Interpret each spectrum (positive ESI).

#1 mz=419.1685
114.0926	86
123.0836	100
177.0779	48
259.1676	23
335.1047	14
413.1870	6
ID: The ion is C20H28NaO8+. Another ion of the same compound would help confirm this. Some main peaks are unassigned, so the spectrum may be mixed. Retention time: 5.8 min.

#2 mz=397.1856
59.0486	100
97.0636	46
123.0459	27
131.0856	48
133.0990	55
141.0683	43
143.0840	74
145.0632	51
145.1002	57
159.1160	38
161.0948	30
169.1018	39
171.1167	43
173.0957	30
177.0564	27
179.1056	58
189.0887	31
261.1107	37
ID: The ion is C20H29O8+. Retention time: 5.8 min.

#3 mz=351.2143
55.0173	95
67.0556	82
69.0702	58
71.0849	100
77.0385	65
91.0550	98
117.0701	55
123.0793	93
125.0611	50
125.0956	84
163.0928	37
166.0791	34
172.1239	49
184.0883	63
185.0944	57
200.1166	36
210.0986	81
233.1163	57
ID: By mass alone: 125.0956 C8H13O+, 117.0701 C9H9+, 77.0385 C6H5+, 71.0849 C5H11+, 69.0702 C5H9+, 55.0173 C3H3O+. Retention time: 5.9 min.

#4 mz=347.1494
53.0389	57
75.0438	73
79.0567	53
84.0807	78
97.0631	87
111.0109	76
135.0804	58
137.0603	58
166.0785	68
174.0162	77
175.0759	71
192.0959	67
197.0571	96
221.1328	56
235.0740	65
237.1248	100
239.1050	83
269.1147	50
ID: By mass alone: 135.0804 C9H11O+, 84.0807 C5H10N+, 75.0438 C3H7O2+, 53.0389 C4H5+. Retention time: 5.9 min.

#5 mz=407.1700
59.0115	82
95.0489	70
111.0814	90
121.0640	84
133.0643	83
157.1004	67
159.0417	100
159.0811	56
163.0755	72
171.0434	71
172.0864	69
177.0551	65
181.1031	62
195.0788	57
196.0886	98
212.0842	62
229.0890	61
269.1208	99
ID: The ion is C21H27O8+. Retention time: 5.9 min.
Peak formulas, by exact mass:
  95.0489 C6H7O+
  121.0640 C8H9O+
  133.0643 C9H9O+
  157.1004 C12H13+
  159.0811 C11H11O+
  163.0755 C10H11O2+
  171.0434 C11H7O2+
  177.0551 C10H9O3+
  196.0886 C14H12O+•

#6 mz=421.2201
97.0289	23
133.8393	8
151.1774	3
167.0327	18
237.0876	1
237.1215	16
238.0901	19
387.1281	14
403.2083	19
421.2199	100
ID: Ion formula probably C21H34NaO7+. Retention time: 5.9 min.

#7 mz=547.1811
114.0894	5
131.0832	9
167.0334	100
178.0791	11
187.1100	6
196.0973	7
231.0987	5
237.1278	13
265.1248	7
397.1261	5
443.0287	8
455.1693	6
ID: Ion formula probably C27H31O12+. Retention time: 6.0 min.
Peak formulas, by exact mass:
  167.0334 C8H7O4+
  237.1278 C17H17O+
  397.1261 C22H21O7+ (loss of C5H10O5)
  455.1693 C25H27O8+ (loss of C2H4O4)

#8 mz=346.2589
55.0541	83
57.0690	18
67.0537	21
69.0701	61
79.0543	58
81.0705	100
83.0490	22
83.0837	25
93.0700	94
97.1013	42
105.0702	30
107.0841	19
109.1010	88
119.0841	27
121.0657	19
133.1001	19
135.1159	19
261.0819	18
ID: Likely formula C18H32O5 ([M+NH4]+, ion C18H36NO5+). Retention time: 6.1 min.
Peak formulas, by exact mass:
  55.0541 C4H7+
  57.0690 C4H9+
  67.0537 C5H7+
  69.0701 C5H9+
  79.0543 C6H7+
  81.0705 C6H9+
  83.0490 C5H7O+
  93.0700 C7H9+
  97.1013 C7H13+
  105.0702 C8H9+
  109.1010 C8H13+
  133.1001 C10H13+
  135.1159 C10H15+

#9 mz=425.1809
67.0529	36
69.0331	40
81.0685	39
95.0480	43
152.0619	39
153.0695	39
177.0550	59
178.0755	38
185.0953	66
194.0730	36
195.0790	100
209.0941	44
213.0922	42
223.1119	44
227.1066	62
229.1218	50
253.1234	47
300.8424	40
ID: Ion formula probably C21H29O9+. Retention time: 6.2 min.

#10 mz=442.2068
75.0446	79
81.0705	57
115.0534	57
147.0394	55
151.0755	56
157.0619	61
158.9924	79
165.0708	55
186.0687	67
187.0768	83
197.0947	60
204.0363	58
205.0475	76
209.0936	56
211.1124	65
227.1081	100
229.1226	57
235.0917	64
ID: Ion formula probably C21H32NO9+. Another ion of the same compound would help confirm this. Retention time: 6.3 min.

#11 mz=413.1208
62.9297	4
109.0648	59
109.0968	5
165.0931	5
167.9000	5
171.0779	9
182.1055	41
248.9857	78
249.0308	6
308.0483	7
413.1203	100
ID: Ion formula probably C20H22NaO8+. Retention time: 6.3 min.
Peak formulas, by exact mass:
  109.0648 C7H9O+
  171.0779 C10H12NaO+
  413.1203 precursor

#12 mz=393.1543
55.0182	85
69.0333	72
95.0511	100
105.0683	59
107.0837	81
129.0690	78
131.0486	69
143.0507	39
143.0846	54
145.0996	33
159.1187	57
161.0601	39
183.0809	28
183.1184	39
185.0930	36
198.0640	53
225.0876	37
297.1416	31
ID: Likely formula C20H24O8 ([M+H]+, ion C20H25O8+). Some main peaks are unassigned, so the spectrum may be mixed. Retention time: 6.3 min.

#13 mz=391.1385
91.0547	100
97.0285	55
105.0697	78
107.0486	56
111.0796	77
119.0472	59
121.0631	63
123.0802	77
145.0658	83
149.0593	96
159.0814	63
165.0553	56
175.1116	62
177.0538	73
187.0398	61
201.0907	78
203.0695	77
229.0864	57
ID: Ion formula probably C20H23O8+. Retention time: 6.3 min.
Peak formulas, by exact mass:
  91.0547 C7H7+
  97.0285 C5H5O2+
  105.0697 C8H9+
  107.0486 C7H7O+
  111.0796 C7H11O+
  123.0802 C8H11O+
  149.0593 C9H9O2+
  165.0553 C9H9O3+
  175.1116 C12H15O+
  177.0538 C10H9O3+
  201.0907 C13H13O2+ (loss of C7H10O6)
  203.0695 C12H11O3+ (loss of C8H12O5)
  229.0864 C14H13O3+ (loss of C6H10O5)

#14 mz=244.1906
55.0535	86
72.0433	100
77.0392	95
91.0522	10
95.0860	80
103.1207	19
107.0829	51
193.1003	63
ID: Ion formula probably C13H26NO3+. Retention time: 6.3 min.
Peak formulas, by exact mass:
  55.0535 C4H7+ (loss of C9H19NO3)
  72.0433 C3H6NO+ (loss of C10H20O2)
  77.0392 C6H5+ (loss of C7H21NO3)
  95.0860 C7H11+ (loss of C6H15NO3)

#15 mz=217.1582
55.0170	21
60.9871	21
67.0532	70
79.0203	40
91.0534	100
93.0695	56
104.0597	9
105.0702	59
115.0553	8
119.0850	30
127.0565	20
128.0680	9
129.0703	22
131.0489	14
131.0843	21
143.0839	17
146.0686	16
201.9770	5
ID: Ion formula probably C15H21O+. Retention time: 6.4 min.
Peak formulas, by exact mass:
  55.0170 C3H3O+ (loss of C12H18)
  67.0532 C5H7+ (loss of C10H14O)
  91.0534 C7H7+ (loss of C8H14O)
  93.0695 C7H9+ (loss of C8H12O)
  105.0702 C8H9+ (loss of C7H12O)
  119.0850 C9H11+ (loss of C6H10O)
  129.0703 C10H9+ (loss of C5H12O)
  131.0489 C9H7O+ (loss of C6H14)

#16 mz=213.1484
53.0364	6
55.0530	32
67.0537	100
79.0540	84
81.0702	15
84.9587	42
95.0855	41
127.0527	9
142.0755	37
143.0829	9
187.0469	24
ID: Likely formula C12H20O3 ([M+H]+, ion C12H21O3+). Retention time: 6.4 min.
Peak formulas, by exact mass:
  67.0537 C5H7+ (loss of C7H14O3)
  79.0540 C6H7+ (loss of C6H14O3)
  81.0702 C6H9+ (loss of C6H12O3)
  95.0855 C7H11+ (loss of C5H10O3)

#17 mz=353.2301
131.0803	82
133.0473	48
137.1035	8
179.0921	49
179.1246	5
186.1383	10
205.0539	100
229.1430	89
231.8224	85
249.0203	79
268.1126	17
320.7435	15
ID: Ion formula probably C18H34NaO5+. Another ion of the same compound would help confirm this. Some main peaks are unassigned, so the spectrum may be mixed. Retention time: 6.5 min.

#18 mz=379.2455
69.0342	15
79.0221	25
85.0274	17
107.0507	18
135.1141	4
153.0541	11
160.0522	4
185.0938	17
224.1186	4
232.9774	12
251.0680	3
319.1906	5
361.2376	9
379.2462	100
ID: The ion is C20H36NaO5+. Another ion of the same compound would help confirm this. Retention time: 6.6 min.

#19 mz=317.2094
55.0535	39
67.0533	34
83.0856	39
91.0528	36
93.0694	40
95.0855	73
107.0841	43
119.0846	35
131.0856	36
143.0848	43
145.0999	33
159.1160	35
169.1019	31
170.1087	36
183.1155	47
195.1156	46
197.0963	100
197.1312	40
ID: By mass alone: 143.0848 C11H11+, 131.0856 C10H11+, 95.0855 C7H11+, 93.0694 C7H9+, 83.0856 C6H11+. Retention time: 6.6 min.

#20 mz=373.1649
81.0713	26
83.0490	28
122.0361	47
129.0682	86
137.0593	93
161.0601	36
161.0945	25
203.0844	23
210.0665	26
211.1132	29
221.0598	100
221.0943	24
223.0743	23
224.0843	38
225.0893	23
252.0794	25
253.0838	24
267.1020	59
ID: Likely formula C21H24O6 ([M+H]+, ion C21H25O6+). Retention time: 6.7 min.

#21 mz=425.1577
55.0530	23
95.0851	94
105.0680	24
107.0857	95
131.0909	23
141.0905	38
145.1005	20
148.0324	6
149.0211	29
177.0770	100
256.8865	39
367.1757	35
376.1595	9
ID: Ion formula probably C22H26NaO7+. Retention time: 6.7 min.
Peak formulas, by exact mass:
  95.0851 C7H11+
  107.0857 C8H11+
  141.0905 C8H13O2+
  145.1005 C11H13+
  149.0211 C6H6NaO3+

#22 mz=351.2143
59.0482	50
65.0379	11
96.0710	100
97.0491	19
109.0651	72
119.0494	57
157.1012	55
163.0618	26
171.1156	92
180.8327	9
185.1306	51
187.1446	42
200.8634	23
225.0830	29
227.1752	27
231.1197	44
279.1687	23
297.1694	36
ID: By mass alone: 157.1012 C12H13+, 109.0651 C7H9O+. Retention time: 6.8 min.

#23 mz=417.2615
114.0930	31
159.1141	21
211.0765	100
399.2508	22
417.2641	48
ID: Ion formula probably C23H38NaO5+. Retention time: 6.8 min.

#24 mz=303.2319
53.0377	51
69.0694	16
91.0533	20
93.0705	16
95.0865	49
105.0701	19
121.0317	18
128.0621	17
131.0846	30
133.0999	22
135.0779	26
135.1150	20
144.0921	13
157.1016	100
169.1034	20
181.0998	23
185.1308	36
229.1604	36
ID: The ion is C20H31O2+. Retention time: 6.8 min.

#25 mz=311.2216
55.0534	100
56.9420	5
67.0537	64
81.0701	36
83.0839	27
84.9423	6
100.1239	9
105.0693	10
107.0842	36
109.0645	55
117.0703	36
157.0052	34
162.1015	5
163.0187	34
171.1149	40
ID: Ion formula probably C18H31O4+. Retention time: 7.0 min.
Peak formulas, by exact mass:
  55.0534 C4H7+
  67.0537 C5H7+
  81.0701 C6H9+
  105.0693 C8H9+
  109.0645 C7H9O+
  117.0703 C9H9+ (loss of C9H22O4)

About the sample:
Source: Austrobuxus carunculatus
Preparation in this study: Fruit extracted with ethyl acetate; Agilent 6540 Q-TOF LC-MS/MS, DDA, positive ionisation.
Material: fruit
Method: Agilent 6540 Q-TOF, DDA, positive mode
Extract: ethyl acetate
Title: Austrobuxus carunculatus submission
